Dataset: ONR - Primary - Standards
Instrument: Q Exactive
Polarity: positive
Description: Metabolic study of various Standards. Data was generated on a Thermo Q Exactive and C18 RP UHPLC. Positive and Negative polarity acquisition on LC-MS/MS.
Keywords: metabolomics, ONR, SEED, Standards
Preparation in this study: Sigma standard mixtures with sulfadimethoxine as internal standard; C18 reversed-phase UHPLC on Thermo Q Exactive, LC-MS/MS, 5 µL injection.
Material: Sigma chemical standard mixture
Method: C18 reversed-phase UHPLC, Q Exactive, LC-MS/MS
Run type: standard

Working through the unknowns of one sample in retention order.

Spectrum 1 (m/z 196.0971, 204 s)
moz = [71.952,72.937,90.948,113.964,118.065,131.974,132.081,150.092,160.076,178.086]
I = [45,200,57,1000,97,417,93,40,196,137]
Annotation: The ion is C10H14NO3+. This ion alone may not settle the call. Some main peaks are unassigned, so the spectrum may be mixed.

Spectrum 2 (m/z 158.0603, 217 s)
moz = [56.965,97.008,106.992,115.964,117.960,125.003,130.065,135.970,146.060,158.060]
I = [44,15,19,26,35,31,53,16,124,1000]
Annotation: The ion is C10H8NO+.

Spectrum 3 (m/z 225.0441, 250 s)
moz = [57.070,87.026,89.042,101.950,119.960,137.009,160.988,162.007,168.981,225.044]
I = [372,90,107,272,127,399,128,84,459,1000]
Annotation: Reads as inorganic or metal-containing ion.

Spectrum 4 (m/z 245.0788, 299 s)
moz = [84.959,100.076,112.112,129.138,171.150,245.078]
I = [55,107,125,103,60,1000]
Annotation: Tentative composition C12H14NaO4+. This ion alone may not settle the call.

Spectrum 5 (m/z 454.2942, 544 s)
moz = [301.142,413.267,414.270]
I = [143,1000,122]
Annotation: Tentative formulas, best first: C21H45NO7P+ (score 0.60, explains 74%). Under C21H45NO7P+: peaks explained: 413.267 C19H42O7P+, 301.142 C11H26O7P+.

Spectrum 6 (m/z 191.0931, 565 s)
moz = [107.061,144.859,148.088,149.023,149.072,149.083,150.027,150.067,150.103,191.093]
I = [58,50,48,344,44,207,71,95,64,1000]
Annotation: Fragment formulas: 150.067 C7H8N3O+, 149.083 C7H9N4+. C9H11N4O+; most likely C9H10N4O as [M+H]+. No structure assigned.

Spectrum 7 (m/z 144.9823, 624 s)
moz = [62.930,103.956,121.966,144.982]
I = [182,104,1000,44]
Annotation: Reads as inorganic or metal-containing ion.

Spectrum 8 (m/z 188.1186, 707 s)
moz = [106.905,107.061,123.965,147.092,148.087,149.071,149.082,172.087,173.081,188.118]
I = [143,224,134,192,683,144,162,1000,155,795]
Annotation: Fragment formulas: 172.087 C10H10N3+, 148.087 C8H10N3+, 147.092 C9H11N2+, 107.061 C6H7N2+. Tentative composition C11H14N3+.

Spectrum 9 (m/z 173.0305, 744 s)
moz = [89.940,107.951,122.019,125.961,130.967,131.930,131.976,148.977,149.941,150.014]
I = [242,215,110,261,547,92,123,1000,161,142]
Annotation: Reads as inorganic or metal-containing ion.
